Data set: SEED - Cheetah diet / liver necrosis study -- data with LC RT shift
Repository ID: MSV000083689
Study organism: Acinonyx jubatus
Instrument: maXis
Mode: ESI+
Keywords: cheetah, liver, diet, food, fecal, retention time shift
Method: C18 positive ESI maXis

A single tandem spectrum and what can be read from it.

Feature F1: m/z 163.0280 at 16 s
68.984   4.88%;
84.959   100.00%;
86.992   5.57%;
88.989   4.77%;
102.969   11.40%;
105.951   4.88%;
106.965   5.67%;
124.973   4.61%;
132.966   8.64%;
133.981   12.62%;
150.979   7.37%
Likely inorganic or metal-containing ion.
